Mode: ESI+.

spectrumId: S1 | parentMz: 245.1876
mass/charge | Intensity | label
79.0197 | 4 | 
86.0972 | 100 | C5H12N+
87.1043 | 8 | 
128.9834 | 5 | 
131.0554 | 4 | 
132.1046 | 10 | 
165.0607 | 5 | 
167.0634 | 4 | 
185.9843 | 5 | 
227.1698 | 6 | 
Assignment: [M+H]+ of C12H24N2O3; a weak lead is Leucylleucine, CC(C)CC(N)C(=O)NC(CC(C)C)C(=O)O or something close to it. Likely class: Carboxylic acids and derivatives. This scan alone may not settle the call. tR 155 s.
Chance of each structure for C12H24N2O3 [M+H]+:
- Leucylleucine, CC(C)CC(N)C(=O)NC(CC(C)C)C(=O)O (10%)
- H-Leu-Ile-OH, CCC(C)C(NC(=O)C(N)CC(C)C)C(=O)O (7%)
- not listed (83%)

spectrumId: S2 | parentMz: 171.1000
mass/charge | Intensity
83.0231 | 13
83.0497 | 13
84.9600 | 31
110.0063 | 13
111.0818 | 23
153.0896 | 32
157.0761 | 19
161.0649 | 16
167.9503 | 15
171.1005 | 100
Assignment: Neutral losses: H2O to 153.0896. No confident formula. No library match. tR 197 s.

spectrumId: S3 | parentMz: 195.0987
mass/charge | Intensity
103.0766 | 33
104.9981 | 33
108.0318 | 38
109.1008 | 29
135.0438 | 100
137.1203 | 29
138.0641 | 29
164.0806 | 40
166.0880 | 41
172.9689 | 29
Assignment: By mass alone: 109.1008 C8H13+, 103.0766 C5H11O2+. No confident formula. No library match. tR 169 s.

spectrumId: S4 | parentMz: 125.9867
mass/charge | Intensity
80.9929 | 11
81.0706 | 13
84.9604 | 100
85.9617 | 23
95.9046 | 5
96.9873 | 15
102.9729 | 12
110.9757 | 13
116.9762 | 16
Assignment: Reads as inorganic or metal-containing ion. This scan alone may not settle the call. tR 174 s.

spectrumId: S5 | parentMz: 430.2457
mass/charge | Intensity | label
99.0457 | 6 | 
115.0381 | 13 | 
123.1166 | 14 | C9H15+
159.0652 | 18 | C7H11O4+
192.8830 | 6 | 
216.1245 | 92 | C10H18NO4+
217.1268 | 10 | 
221.0953 | 5 | 
242.1410 | 8 | C12H20NO4+
430.2434 | 100 | C21H36NO8+ (precursor)
Assignment: Tentative composition C21H36NO8+. This scan alone may not settle the call. tR 205 s.

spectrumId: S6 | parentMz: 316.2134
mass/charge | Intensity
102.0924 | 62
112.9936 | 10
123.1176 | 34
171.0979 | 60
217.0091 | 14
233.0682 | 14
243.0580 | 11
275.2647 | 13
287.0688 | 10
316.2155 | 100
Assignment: By mass alone: 123.1176 C9H15+, 102.0924 C5H12NO+. No confident formula. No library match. tR 153 s.

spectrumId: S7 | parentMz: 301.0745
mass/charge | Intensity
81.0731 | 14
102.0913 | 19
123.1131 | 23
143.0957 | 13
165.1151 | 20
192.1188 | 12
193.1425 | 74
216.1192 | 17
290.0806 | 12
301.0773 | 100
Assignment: No confident formula. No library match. tR 171 s.

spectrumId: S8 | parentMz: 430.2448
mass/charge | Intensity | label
84.0801 | 4 | 
99.0441 | 4 | C5H7O2+
102.0907 | 5 | 
115.0398 | 4 | C5H7O3+
123.1181 | 15 | C9H15+
159.0637 | 9 | 
216.1239 | 86 | C10H18NO4+
217.1254 | 9 | 
242.1440 | 6 | 
430.2453 | 100 | C21H36NO8+ (precursor)
Assignment: Tentative composition C21H36NO8+. This scan alone may not settle the call. tR 206 s.

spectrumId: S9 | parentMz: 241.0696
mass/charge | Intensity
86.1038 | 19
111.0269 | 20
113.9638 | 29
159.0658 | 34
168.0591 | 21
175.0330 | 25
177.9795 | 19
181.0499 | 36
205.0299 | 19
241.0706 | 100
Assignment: Tentative composition C9H14NaO6+. This scan alone may not settle the call. Some main peaks are unassigned, so the spectrum may be mixed. tR 203 s.

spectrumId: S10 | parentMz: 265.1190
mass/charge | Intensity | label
84.0443 | 10 | C4H6NO+
91.0554 | 21 | C7H7+
129.0697 | 14 | C10H9+
130.0510 | 100 | C5H8NO3+
131.0545 | 17 | 
136.0739 | 10 | 
147.0797 | 15 | 
247.1109 | 12 | 
249.0940 | 7 | 
265.1187 | 21 | C13H17N2O4+ (precursor)
Assignment: Tentatively Phenylacetylglutamine, NC(=O)CCC(NC(=O)Cc1ccccc1)C(=O)O (C13H16N2O4, [M+H]+). This scan alone may not settle the call. tR 150 s.
Chance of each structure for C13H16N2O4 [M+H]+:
- Phenylacetylglutamine, NC(=O)CCC(NC(=O)Cc1ccccc1)C(=O)O (52%)
- not listed (48%)

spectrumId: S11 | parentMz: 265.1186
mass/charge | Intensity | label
84.0463 | 17 | 
123.1085 | 9 | 
129.0664 | 34 | C5H9N2O2+
130.0502 | 100 | C5H8NO3+
131.0572 | 12 | 
136.0778 | 26 | 
147.0780 | 29 | C5H11N2O3+
247.1065 | 16 | 
248.0994 | 12 | 
265.1173 | 14 | C13H17N2O4+ (precursor)
Assignment: Tentatively Phenylacetylglutamine, NC(=O)CCC(NC(=O)Cc1ccccc1)C(=O)O (C13H16N2O4, [M+H]+). Likely class: Carboxylic acids and derivatives. tR 148 s.
Chance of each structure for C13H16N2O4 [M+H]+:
- Phenylacetylglutamine, NC(=O)CCC(NC(=O)Cc1ccccc1)C(=O)O (58%)
- not listed (42%)

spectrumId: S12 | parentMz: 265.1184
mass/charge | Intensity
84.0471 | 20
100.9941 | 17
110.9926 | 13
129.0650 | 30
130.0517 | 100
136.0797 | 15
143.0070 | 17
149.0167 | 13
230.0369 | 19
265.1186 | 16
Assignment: Composition C13H17N2O4+; not identified further. tR 144 s.

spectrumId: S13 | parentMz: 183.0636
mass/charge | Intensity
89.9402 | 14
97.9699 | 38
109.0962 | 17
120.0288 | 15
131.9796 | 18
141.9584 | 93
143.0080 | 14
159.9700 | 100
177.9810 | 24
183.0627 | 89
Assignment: Reads as inorganic or metal-containing ion. This scan alone may not settle the call. tR 189 s.

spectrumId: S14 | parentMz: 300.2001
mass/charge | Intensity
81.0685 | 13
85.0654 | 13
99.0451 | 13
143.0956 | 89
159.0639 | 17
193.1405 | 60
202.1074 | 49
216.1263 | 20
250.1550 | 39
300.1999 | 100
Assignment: By mass alone: 99.0451 C5H7O2+, 85.0654 C5H9O+. No confident formula. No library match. tR 164 s.

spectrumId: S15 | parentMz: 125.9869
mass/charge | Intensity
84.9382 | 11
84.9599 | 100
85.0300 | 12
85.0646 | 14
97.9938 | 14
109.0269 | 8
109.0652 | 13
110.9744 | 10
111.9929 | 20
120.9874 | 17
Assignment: Reads as inorganic or metal-containing ion. This scan alone may not settle the call. tR 172 s.

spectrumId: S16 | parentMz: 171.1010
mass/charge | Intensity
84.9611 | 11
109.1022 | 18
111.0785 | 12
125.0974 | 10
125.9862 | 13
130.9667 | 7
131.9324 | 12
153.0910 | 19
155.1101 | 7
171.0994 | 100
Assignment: Neutral losses: H2O to 153.0910. By mass alone: 125.0974 C8H13O+, 109.1022 C8H13+. No confident formula. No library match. tR 181 s.

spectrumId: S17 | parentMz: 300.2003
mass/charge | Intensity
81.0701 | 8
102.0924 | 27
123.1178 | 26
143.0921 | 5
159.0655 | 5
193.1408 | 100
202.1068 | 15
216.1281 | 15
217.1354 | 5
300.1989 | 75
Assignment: By mass alone: 123.1178 C9H15+, 102.0924 C5H12NO+, 81.0701 C6H9+. No confident formula. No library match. tR 172 s.

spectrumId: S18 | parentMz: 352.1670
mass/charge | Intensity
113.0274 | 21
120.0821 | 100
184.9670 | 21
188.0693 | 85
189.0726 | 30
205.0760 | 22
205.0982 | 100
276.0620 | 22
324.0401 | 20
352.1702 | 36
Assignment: [M+H]+ of C20H21N3O3; a weak lead is H-phe-trp-oh, NC(Cc1ccccc1)C(=O)NC(Cc1c[nH]c2ccccc12)C(=O)O or something close to it. tR 201 s.

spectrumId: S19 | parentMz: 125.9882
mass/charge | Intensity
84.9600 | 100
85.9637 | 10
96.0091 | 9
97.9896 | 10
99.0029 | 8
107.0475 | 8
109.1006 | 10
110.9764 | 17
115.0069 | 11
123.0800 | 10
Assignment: Reads as inorganic or metal-containing ion. tR 208 s.

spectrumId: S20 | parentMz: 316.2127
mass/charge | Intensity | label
80.0633 | 3 | 
81.0709 | 5 | C6H9+
87.0437 | 3 | C4H7O2+
102.0910 | 40 | C5H12NO+
103.0949 | 4 | 
123.1181 | 19 | C9H15+
171.0999 | 40 | 
207.0642 | 3 | 
235.0317 | 4 | 
316.2133 | 100 | C16H30NO5+ (precursor)
Assignment: C16H30NO5+; most likely C16H29NO5 as [M+H]+. No structure assigned. This scan alone may not settle the call. tR 152 s.
Chance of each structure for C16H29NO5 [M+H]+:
- COC(=O)CCC(=O)OCCN1C(C)(C)CC(O)CC1(C)C (11%)
- not listed (89%)

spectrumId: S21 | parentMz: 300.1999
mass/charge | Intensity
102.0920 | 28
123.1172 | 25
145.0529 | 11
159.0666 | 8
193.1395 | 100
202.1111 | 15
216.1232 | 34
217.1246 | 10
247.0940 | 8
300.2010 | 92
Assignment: By mass alone: 123.1172 C9H15+, 102.0920 C5H12NO+. No confident formula. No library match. tR 173 s.

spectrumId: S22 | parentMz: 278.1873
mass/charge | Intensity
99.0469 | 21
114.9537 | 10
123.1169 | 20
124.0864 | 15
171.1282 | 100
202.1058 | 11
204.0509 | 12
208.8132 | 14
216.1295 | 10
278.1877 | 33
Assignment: By mass alone: 123.1169 C9H15+. No confident formula. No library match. tR 177 s.

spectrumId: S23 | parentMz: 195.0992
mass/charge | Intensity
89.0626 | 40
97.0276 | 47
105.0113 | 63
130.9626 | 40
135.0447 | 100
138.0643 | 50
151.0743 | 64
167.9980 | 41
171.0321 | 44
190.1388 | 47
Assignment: No confident formula. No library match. tR 167 s.

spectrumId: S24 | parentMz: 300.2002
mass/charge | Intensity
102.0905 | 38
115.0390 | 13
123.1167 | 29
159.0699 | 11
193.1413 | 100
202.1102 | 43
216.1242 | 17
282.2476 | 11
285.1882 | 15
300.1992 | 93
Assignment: By mass alone: 123.1167 C9H15+. No confident formula. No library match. tR 174 s.

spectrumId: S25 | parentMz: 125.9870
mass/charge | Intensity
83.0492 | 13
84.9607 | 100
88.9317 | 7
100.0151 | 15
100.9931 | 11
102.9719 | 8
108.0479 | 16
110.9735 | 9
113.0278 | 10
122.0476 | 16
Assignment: Reads as inorganic or metal-containing ion. This scan alone may not settle the call. tR 206 s.

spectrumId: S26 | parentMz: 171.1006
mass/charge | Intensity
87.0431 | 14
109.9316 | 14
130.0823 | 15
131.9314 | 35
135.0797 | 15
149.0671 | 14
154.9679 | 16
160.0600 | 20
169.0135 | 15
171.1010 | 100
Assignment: Tentative composition C9H15O3+. Possibly formed in the source. Some main peaks are unassigned, so the spectrum may be mixed. tR 195 s.

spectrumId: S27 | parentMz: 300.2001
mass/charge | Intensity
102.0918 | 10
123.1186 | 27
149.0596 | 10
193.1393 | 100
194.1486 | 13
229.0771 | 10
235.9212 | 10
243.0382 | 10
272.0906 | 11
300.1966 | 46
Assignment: By mass alone: 102.0918 C5H12NO+. No confident formula. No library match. tR 175 s.

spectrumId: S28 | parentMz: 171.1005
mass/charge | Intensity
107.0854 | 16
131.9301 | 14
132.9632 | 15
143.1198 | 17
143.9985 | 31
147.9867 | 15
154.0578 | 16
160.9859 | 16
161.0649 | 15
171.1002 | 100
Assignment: Neutral losses: CH2O2 + H2O to 107.0854. By mass alone: 107.0854 C8H11+. No confident formula. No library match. tR 185 s.

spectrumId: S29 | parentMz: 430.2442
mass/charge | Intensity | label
115.0404 | 5 | C5H7O3+
123.1183 | 7 | C9H15+
159.0670 | 5 | 
160.0647 | 3 | 
216.1245 | 58 | C10H18NO4+
217.1277 | 5 | 
218.1306 | 3 | 
242.1405 | 3 | C12H20NO4+
298.2004 | 2 | 
430.2454 | 100 | C21H36NO8+ (precursor)
Assignment: Tentative composition C21H36NO8+. This scan alone may not settle the call. tR 207 s.

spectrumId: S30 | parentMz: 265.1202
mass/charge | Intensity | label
91.0562 | 6 | 
101.0711 | 4 | 
123.1161 | 3 | 
129.0659 | 6 | C5H9N2O2+
130.0510 | 100 | C5H8NO3+
131.0521 | 14 | 
136.0706 | 7 | 
147.0760 | 11 | 
204.0085 | 4 | 
265.1173 | 14 | C13H17N2O4+ (precursor)
Assignment: Likely Phenylacetylglutamine, NC(=O)CCC(NC(=O)Cc1ccccc1)C(=O)O (C13H16N2O4, [M+H]+). Likely class: Carboxylic acids and derivatives. tR 149 s.
Chance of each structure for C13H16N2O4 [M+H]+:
- Phenylacetylglutamine, NC(=O)CCC(NC(=O)Cc1ccccc1)C(=O)O (89%)
- not listed (11%)

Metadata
Sample origin: Homo sapiens
Acquired on: maXis 4G
Study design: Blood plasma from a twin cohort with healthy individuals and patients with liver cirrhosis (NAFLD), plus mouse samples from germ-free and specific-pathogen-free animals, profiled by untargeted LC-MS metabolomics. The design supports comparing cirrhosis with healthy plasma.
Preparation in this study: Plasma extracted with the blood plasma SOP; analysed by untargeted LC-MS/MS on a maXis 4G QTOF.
Material: blood plasma
Clinical group: healthy
Project: Nobel twin study blood plasma
Keywords: blood, serum, twins, NAFLD, Cirrhosis
MassIVE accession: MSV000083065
